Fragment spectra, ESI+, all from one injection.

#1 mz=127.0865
54.0345 (13, C3H4N+), 56.0501 (33, C3H6N+), 58.0658 (34, C3H8N+), 59.0610 (16, C2H7N2+), 68.0501 (40, C4H6N+), 69.0534 (19), 70.0657 (22, C4H8N+), 72.0814 (9, C4H10N+), 81.0452 (57, C4H5N2+), 82.0657 (24, C5H8N+), 83.0609 (29, C4H7N2+), 84.0813 (29, C5H10N+), 85.0765 (54, C4H9N2+), 85.0846 (10), 86.0605 (28, C4H8NO+), 86.0799 (15), 97.0764 (100, C5H9N2+), 99.0556 (20, C4H7N2O+), 109.0763 (20, C6H9N2+), 110.0797 (17), 110.0967 (23), 127.0867 (71, C6H11N2O+ (precursor))
Assignment: C6H11N2O+; most likely C6H10N2O as [M+H]+. No structure assigned. RT 1094 s.

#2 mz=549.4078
67.0549 (31, C5H7+), 79.0548 (33, C6H7+), 81.0704 (48, C6H9+), 91.0547 (69, C7H7+), 93.0703 (44, C7H9+), 105.0702 (100, C8H9+), 107.0858 (44, C8H11+), 109.1015 (30, C8H13+), 119.0857 (88, C9H11+), 121.1013 (44, C9H13+), 131.0855 (39, C10H11+), 133.1013 (93, C10H13+), 135.1168 (32, C10H15+), 142.0777 (31, C11H10+•), 143.0855 (41, C11H11+), 145.1011 (52, C11H13+), 157.1012 (48, C12H13+), 169.1011 (36, C13H13+), 171.1168 (32, C13H15+), 173.1324 (29, C13H17+), 183.1167 (29, C14H15+), 549.4087 (56, C40H53O+ (precursor))
Assignment: Best ion formula, uncertain: C40H53O+. RT 1277 s.

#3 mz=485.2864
52.9734 (5), 55.0549 (12, C4H7+), 57.0342 (17, C3H5O+), 57.0706 (31, C4H9+), 67.0549 (12, C5H7+), 69.0704 (10, C5H9+), 69.9406 (5), 71.0862 (25, C5H11+), 81.0703 (14, C6H9+), 91.0546 (7, C7H7+), 95.0860 (18, C7H11+), 97.1017 (6, C7H13+), 98.9846 (16, H4O4P+), 103.0187 (5), 115.9851 (5), 119.8904 (5), 216.8167 (21), 313.2734 (100, C19H37O3+)
Assignment: Likely the lipid LPG 16:0 (C22H45O9P, [M+H]+). RT 852 s.

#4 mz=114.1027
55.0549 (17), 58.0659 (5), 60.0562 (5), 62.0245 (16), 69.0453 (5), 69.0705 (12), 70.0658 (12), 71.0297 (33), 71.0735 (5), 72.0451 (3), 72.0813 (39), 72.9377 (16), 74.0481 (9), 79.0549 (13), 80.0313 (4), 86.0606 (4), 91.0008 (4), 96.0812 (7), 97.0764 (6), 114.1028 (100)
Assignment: C5H12N3+; most likely C5H11N3 as [M+H]+. No structure assigned. RT 891 s.

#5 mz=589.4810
55.0549 (50, C4H7+), 67.0549 (100, C5H7+), 69.0705 (37, C5H9+), 79.0548 (64, C6H7+), 81.0704 (97, C6H9+), 83.0861 (26, C6H11+), 91.0546 (38, C7H7+), 93.0703 (63, C7H9+), 95.0859 (58, C7H11+), 105.0702 (28, C8H9+), 107.0859 (29, C8H11+), 109.1014 (23, C8H13+), 119.0857 (22, C9H11+), 121.1013 (30, C9H13+), 123.1170 (17, C9H15+), 131.0855 (16, C10H11+), 133.1012 (15, C10H13+), 135.1169 (26, C10H15+), 149.1324 (15, C11H17+), 261.2212 (36, C18H29O+), 311.2577 (39, C19H35O3+), 335.2579 (19, C21H35O3+)
Assignment: Best ion formula, uncertain: C37H65O5+. RT 1242 s.

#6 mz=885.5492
387.1598 (7, C25H23O4+), 388.1674 (5, C23H22N3O3+), 389.1755 (10), 401.1754 (6, C26H25O4+), 402.1827 (5, C24H24N3O3+), 403.1913 (13), 416.1627 (6, C24H22N3O4+), 417.1711 (11), 417.2065 (10, C27H29O4+), 419.2224 (13), 430.1782 (6, C25H24N3O4+), 431.1863 (17), 445.2018 (16), 446.2094 (7, C26H28N3O4+), 447.2173 (9), 459.1809 (5), 474.2043 (7, C27H28N3O5+), 475.2125 (5), 547.2336 (100, C33H31N4O4+), 579.2599 (16, C34H35N4O5+), 606.2467 (23, C35H34N4O6+•), 607.2545 (59, C35H35N4O6+)
Assignment: [M+H]+ of C55H72N4O6; a weak lead is Pheophytin-b, C=Cc1c(C)c2cc3nc(c4c5[nH]c(cc6nc(cc1[nH]2)C(C=O)=C6CC)c(C)c5C(=O)C4C(=O)OC)C(CCC(=O)OCC=C(C)CCCC(C)CCCC(C)CCCC(C)C)C3C or something close to it. RT 1261 s.
Chance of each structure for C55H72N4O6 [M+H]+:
  50% Pheophytin-b, C=Cc1c(C)c2cc3nc(c4c5[nH]c(cc6nc(cc1[nH]2)C(C=O)=C6CC)c(C)c5C(=O)C4C(=O)OC)C(CCC(=O)OCC=C(C)CCCC(C)CCCC(C)CCCC(C)C)C3C
  50% none of these

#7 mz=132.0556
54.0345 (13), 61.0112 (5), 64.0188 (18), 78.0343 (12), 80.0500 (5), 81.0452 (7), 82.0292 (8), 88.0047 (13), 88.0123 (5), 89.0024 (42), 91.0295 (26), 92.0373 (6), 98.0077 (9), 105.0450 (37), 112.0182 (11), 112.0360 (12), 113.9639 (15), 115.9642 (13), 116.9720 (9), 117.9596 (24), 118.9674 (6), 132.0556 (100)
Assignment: Ion formula C7H6N3+; adduct and structure open. RT 1156 s.

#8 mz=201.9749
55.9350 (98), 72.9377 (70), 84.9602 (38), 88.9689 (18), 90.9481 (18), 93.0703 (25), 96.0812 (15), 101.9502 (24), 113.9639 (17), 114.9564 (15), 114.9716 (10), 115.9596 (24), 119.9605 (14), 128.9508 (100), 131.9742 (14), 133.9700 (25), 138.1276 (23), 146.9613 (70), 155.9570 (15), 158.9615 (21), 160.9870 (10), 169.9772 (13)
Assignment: Likely inorganic or metal-containing ion. RT 1346 s.

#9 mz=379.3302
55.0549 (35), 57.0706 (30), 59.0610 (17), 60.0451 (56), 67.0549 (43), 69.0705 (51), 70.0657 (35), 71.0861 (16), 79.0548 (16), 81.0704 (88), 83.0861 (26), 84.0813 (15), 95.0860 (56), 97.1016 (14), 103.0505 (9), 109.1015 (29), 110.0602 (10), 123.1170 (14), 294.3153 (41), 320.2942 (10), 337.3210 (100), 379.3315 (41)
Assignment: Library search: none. Ranked ion formulas (unconfirmed): C23H43N2O2+, score 0.53. Top candidate: [M+H]+ of C23H42N2O2. Under C23H43N2O2+: fragments: 337.3210 C21H41N2O+, 294.3153 C20H40N+, 123.1170 C9H15+, 110.0602 C6H8NO+, 109.1015 C8H13+, 103.0505 C3H7N2O2+, 97.1016 C7H13+, 95.0860 C7H11+, 84.0813 C5H10N+, 83.0861 C6H11+, 81.0704 C6H9+, 79.0548 C6H7+, 71.0861 C5H11+, 70.0657 C4H8N+, 69.0705 C5H9+, 67.0549 C5H7+, 60.0451 C2H6NO+, 59.0610 C2H7N2+, 57.0706 C4H9+, 55.0549 C4H7+. Losses from the precursor: C2H2O to 337.3210. RT 1008 s.

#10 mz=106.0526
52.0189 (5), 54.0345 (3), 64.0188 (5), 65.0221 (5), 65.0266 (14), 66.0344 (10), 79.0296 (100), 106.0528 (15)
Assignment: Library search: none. No confident formula. Low-mass fragments fit 79.0296 C4H3N2+, 66.0344 C4H4N+, 52.0189 C3H2N+. RT 1259 s.

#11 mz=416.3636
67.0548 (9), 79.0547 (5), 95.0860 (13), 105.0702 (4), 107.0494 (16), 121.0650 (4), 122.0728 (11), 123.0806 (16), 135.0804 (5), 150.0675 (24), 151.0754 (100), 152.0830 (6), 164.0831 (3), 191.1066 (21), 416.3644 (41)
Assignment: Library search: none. No confident formula. Low-mass fragments fit 107.0494 C7H7O+, 95.0860 C7H11+, 67.0548 C5H7+. RT 1156 s.

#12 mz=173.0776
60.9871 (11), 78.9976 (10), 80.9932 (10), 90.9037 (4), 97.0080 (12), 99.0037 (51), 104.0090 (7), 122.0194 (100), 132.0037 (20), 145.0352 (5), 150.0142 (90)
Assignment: Best ion formula, uncertain: C6H14NaO4+. The call may need more than this one scan. Much of the strong signal is not assigned to this ion. RT 458 s.

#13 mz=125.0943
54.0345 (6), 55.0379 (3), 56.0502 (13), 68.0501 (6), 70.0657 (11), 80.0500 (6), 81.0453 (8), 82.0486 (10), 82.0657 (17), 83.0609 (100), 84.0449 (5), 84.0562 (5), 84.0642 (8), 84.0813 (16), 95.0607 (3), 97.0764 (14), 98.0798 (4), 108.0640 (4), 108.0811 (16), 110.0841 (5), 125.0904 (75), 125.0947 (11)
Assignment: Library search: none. No confident formula. Low-mass fragments fit 97.0764 C5H9N2+, 84.0813 C5H10N+, 83.0609 C4H7N2+, 82.0657 C5H8N+, 81.0453 C4H5N2+, 80.0500 C5H6N+, 70.0657 C4H8N+, 68.0501 C4H6N+, 56.0502 C3H6N+, 54.0345 C3H4N+. RT 1213 s.

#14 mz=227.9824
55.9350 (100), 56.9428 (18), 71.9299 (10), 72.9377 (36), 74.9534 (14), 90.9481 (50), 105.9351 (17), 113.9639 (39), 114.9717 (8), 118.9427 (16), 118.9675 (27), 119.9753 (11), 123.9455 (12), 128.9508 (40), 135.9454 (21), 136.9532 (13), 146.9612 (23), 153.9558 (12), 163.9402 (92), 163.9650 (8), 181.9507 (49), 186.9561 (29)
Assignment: Likely inorganic or metal-containing ion. RT 681 s.

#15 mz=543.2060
69.0341 (20, C4H5O+), 79.0548 (22, C6H7+), 81.0340 (20, C5H5O+), 81.0705 (14, C6H9+), 91.0548 (22, C7H7+), 93.0703 (13, C7H9+), 97.0288 (19, C5H5O2+), 105.0702 (26, C8H9+), 107.0494 (13, C7H7O+), 107.0859 (34, C8H11+), 109.0288 (14, C6H5O2+), 109.1015 (16, C8H13+), 119.0857 (13, C9H11+), 121.1015 (34, C9H13+), 122.0728 (17, C8H10O+•), 127.0392 (25, C6H7O3+), 133.1013 (97, C10H13+), 135.0806 (14, C9H11O+), 137.0962 (63, C9H13O+), 149.1325 (23, C11H17+), 151.1118 (39, C10H15O+), 191.1431 (100, C13H19O+)
Assignment: C25H35O13+; most likely C25H34O13 as [M+H]+. No structure assigned. RT 551 s.
Chance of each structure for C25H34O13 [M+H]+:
  11% CC1=CC(=O)CC(C)(C)C1C=CC(C)OC1OC(COC(=O)CC(=O)O)C(O)C(OC(=O)CC(=O)O)C1O (in silico)
  89% none of these

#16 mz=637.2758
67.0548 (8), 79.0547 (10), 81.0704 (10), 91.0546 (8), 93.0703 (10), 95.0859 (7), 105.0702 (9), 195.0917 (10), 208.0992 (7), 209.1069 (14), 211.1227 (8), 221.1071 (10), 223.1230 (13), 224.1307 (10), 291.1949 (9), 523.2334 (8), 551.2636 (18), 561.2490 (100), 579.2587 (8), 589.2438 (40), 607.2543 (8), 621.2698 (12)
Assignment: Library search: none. No confident formula. Low-mass fragments fit 105.0702 C8H9+, 95.0859 C7H11+, 93.0703 C7H9+, 91.0546 C7H7+, 81.0704 C6H9+, 79.0547 C6H7+, 67.0548 C5H7+. RT 940 s.

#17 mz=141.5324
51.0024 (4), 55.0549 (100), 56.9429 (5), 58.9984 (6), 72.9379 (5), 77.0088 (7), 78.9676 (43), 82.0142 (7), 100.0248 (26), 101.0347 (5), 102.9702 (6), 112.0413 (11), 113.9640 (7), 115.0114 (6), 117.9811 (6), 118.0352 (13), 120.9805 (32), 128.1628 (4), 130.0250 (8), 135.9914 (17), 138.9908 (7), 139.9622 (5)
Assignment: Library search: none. No confident formula. RT 502 s.

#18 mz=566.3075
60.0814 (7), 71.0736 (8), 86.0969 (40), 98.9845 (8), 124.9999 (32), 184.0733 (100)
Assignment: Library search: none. Ranked ion formulas (unconfirmed): C26H49NO10P+, score 0.49; C31H45NNaO7+, score 0.27. Low-mass fragments fit 86.0969 C5H12N+, 60.0814 C3H10N+. RT 582 s.

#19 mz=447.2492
55.0548 (13, C4H7+), 57.0341 (8, C3H5O+), 67.0548 (36, C5H7+), 69.0705 (9, C5H9+), 79.0548 (16, C6H7+), 81.0704 (22, C6H9+), 91.0547 (20, C7H7+), 93.0704 (28, C7H9+), 95.0860 (22, C7H11+), 105.0702 (14, C8H9+), 107.0859 (9, C8H11+), 109.1015 (7, C8H13+), 113.0001 (100, CH6O4P+), 121.1014 (13, C9H13+), 133.1015 (7, C10H13+), 166.0070 (7), 169.0259 (33, C4H10O5P+), 217.1115 (19), 259.7384 (7), 261.2209 (12, C18H29O+), 335.2572 (16), 398.9894 (8)
Assignment: Best ion formula, uncertain: C22H40O7P+. RT 800 s.
Chance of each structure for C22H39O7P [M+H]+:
  17% CCC=CCC=CCC=CCCCCCCCC(=O)OCC(O)COP(=O)(O)OC (in silico)
  83% none of these

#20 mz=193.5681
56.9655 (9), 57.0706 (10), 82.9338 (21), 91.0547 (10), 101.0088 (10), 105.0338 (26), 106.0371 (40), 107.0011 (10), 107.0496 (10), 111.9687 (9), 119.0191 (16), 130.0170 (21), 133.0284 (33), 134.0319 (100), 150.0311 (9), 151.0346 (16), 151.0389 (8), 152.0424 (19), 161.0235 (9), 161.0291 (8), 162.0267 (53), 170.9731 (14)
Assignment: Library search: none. No confident formula. RT 427 s.

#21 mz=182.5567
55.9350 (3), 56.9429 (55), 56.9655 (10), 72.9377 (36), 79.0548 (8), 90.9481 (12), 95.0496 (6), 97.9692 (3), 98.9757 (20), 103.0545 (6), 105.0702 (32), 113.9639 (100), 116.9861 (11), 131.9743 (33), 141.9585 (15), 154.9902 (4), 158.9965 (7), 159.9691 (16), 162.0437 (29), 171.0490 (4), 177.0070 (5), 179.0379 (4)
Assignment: Likely inorganic or metal-containing ion. RT 446 s.

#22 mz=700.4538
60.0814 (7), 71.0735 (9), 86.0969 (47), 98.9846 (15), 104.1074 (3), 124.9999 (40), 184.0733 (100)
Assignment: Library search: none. Ranked ion formulas (unconfirmed): C37H67NO9P+, score 0.44. Low-mass fragments fit 86.0969 C5H12N+, 60.0814 C3H10N+. RT 850 s.

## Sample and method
Organism or sample type: Arabidopsis thaliana
Instrument: Q Exactive
Run details: method: C18 reverse phase, positive ESI, Q Exactive; setting: far-red enriched light; material: leaves; time: 6 h after wounding; extract: methanol-water (1:1); treatment: wounding; genotype: wild type (Col)
Project: Athaliana WT mutant 0-6h positive mode
